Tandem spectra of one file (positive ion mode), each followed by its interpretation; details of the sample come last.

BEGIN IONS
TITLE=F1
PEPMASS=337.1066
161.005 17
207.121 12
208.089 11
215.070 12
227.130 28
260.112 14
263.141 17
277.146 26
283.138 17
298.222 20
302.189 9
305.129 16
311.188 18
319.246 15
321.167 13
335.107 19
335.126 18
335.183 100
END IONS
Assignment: Ion formula probably C18H18NaO5+. This ion alone may not settle the call. Much of the strong signal is not assigned to this ion. RT = 3.4 min

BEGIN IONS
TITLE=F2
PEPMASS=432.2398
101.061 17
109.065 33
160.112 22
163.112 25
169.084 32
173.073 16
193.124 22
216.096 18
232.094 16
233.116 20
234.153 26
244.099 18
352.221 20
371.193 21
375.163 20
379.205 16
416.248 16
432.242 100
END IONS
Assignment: By mass alone: 163.112 C11H15O+, 160.112 C11H14N+, 101.061 C5H9O2+. RT = 3.8 min

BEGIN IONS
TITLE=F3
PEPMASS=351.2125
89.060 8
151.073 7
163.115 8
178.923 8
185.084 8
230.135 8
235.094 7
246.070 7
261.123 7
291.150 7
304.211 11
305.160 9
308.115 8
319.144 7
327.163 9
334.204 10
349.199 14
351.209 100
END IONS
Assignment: By mass alone: 89.060 C4H9O2+. RT = 3.4 min

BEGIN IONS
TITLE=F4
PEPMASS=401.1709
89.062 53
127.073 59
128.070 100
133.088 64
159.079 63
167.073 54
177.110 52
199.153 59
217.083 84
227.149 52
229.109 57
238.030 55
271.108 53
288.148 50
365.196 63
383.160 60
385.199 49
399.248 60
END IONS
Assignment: Neutral losses: H2O to 383.160, HCl to 365.196. RT = 3.6 min

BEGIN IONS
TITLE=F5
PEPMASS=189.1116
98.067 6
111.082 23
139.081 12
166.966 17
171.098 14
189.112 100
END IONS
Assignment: Ion formula probably C9H17O4+. This scan alone may not settle the call. RT = 3.4 min

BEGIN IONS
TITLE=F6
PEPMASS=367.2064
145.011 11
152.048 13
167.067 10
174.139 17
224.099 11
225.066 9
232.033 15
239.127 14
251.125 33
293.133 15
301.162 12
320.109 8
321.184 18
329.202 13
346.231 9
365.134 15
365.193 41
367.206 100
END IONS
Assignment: Ion formula probably C18H32NaO6+. This scan alone may not settle the call. RT = 3.4 min

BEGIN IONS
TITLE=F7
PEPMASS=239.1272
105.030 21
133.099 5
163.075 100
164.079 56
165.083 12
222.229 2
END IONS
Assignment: C13H19O4+; most likely C13H18O4 as [M+H]+. No structure assigned. This scan alone may not settle the call. RT = 4.1 min.
Chance of each structure for C13H18O4 [M+H]+: 1-(2-hydroxypropoxy)propan-2-yl benzoate, CC(O)COCC(C)OC(=O)c1ccccc1, p=17%; 1-(1-hydroxypropan-2-yloxy)propan-2-yl benzoate, CC(CO)OCC(C)OC(=O)c1ccccc1, p=8%; 2-(2-hydroxypropoxy)propyl benzoate, CC(O)COC(C)COC(=O)c1ccccc1, p=8%; 3-(3-hydroxypropoxy)propyl benzoate, O=C(OCCCOCCCO)c1ccccc1, p=5%; 2-(1-hydroxypropan-2-yloxy)propyl benzoate, CC(CO)OC(C)COC(=O)c1ccccc1, p=4%; none of these, p=58%
Assigned peaks: 163.075: C10H11O2+ loss of C3H8O2

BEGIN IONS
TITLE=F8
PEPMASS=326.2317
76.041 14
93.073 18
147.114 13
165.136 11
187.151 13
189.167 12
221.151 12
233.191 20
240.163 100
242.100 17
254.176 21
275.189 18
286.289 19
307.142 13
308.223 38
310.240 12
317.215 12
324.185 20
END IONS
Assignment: Ion formula probably C18H32NO4+. Much of the strong signal is not assigned to this ion. RT = 3.7 min

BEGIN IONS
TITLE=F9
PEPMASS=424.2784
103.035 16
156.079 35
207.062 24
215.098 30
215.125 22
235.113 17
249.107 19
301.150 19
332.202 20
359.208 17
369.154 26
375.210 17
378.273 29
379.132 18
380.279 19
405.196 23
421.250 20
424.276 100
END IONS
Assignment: Neutral losses: CH2O2 to 378.273. RT = 3.7 min

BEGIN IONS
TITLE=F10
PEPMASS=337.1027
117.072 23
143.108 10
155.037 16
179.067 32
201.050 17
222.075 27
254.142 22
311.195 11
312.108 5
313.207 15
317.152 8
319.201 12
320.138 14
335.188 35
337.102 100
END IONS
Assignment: Ion formula probably C18H18NaO5+. This ion alone may not settle the call. RT = 3.6 min

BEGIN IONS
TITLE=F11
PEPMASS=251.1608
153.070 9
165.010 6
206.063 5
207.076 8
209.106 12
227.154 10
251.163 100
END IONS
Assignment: Ion formula probably C13H24NaO3+. This scan alone may not settle the call. RT = 3.9 min

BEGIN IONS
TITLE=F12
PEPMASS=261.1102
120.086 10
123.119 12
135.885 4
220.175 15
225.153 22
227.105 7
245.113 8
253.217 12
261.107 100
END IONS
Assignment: Ion formula probably C13H18NaO4+. This scan alone may not settle the call. RT = 4.0 min

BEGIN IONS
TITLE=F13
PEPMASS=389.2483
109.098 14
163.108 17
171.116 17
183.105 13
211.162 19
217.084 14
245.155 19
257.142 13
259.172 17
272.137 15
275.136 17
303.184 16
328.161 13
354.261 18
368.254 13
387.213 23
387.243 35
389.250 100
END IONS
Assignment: By mass alone: 171.116 C13H15+. RT = 3.7 min

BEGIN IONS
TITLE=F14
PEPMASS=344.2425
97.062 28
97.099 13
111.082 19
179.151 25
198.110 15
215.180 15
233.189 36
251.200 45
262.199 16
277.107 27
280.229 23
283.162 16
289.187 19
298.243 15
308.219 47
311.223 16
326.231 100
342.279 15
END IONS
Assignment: Neutral losses: H2O to 326.231. Tentative formulas, best first: C18H34NO5+, score 0.92. Top candidate: [M+H]+ of C18H33NO5. Under C18H34NO5+: assigned ions: 326.231 C18H32NO4+, 308.219 C18H30NO3+, 262.199 C13H28NO4+, 251.200 C16H27O2+, 233.189 C16H25O+, 215.180 C16H23+. RT = 3.8 min

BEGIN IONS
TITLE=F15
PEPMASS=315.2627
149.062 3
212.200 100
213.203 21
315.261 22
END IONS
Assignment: Ion formula probably C17H35N2O3+. RT = 4.0 min.
Chance of each structure for C17H34N2O3 [M+H]+: 2-[3-(decanoylamino)propyl-dimethylazaniumyl]acetate, CCCCCCCCCC(=O)NCCC[N+](C)(C)CC(=O)[O-], p=28%; none of these, p=72%
Assigned peaks: 212.200: C13H26NO+; 315.261: precursor

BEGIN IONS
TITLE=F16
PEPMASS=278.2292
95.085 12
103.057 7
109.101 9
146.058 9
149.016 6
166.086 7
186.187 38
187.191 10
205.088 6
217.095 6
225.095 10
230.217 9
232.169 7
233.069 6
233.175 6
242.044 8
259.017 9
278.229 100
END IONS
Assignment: No annotation. RT = 3.4 min

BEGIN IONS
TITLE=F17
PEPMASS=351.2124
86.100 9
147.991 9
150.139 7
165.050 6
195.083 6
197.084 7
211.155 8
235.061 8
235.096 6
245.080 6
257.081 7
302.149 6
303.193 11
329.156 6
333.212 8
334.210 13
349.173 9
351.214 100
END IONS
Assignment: Ion formula probably C18H32NaO5+. This ion alone may not settle the call. RT = 3.4 min

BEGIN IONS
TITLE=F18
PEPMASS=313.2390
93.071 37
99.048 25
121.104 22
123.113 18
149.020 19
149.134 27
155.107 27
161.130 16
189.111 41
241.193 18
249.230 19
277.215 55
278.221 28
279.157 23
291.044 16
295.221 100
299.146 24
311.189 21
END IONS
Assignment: Ion formula probably C18H33O4+. This scan alone may not settle the call. Much of the strong signal is not assigned to this ion. RT = 4.1 min

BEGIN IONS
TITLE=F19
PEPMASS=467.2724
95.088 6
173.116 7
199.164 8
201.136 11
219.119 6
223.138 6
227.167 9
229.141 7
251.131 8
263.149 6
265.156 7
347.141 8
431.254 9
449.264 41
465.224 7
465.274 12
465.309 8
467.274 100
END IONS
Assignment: Neutral losses: H2O to 449.264. Tentative formulas, best first: C24H39N2O7+, score 0.42. RT = 4.0 min

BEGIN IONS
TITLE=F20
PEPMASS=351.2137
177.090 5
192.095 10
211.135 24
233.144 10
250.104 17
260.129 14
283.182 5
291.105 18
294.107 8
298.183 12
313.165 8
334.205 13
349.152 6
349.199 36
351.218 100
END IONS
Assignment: Ion formula probably C20H31O5+. This scan alone may not settle the call. RT = 3.6 min

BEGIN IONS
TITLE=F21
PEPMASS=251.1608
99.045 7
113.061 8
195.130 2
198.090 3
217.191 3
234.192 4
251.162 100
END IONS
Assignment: Ion formula probably C13H24NaO3+. This scan alone may not settle the call. RT = 3.9 min

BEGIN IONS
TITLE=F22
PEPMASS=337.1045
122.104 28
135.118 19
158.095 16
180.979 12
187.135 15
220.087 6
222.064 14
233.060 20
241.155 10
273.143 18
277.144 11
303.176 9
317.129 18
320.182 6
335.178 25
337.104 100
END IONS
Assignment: Ion formula probably C18H18NaO5+. This ion alone may not settle the call. RT = 3.5 min

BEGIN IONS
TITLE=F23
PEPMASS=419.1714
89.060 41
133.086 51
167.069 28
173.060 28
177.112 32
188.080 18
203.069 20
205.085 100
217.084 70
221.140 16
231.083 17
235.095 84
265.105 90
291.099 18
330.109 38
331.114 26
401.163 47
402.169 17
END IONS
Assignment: Tentatively syringaresinol, COc1cc(C2OCC3C(c4cc(OC)c(O)c(OC)c4)OCC23)cc(OC)c1O (C22H26O8, [M+H]+). Likely class: Furanoid lignans. RT = 3.6 min.
Chance of each structure for C22H26O8 [M+H]+: syringaresinol, COc1cc(C2OCC3C(c4cc(OC)c(O)c(OC)c4)OCC23)cc(OC)c1O, p=61%; none of these, p=39%
Assigned peaks: 89.060: C4H9O2+; 133.086: C6H13O3+; 167.069: C9H11O3+; 173.060: C11H9O2+; 177.112: C8H17O4+; 203.069: C12H11O3+; 205.085: C12H13O3+; 217.084: C13H13O3+; 235.095: C13H15O4+; 265.105: C14H17O5+; 291.099: C19H15O3+; 331.114: C18H19O6+ loss of C4H8O2

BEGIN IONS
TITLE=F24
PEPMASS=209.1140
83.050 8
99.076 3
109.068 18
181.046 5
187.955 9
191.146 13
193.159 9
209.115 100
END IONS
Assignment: Ion formula probably C10H18NaO3+. This scan alone may not settle the call. RT = 3.5 min

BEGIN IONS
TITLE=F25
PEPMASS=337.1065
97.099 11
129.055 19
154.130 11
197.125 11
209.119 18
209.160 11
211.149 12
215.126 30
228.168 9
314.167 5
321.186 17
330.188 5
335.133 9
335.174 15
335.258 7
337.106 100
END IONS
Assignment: Ion formula probably C18H18NaO5+. This ion alone may not settle the call. RT = 3.5 min

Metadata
Sample origin: Homo sapiens
MS platform: maXis
Preparation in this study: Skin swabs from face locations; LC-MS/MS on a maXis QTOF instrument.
Sample metadata: material: facial skin swab; treatment: Colgate facial cleanser; time: day 14, 4 hours after use
Study: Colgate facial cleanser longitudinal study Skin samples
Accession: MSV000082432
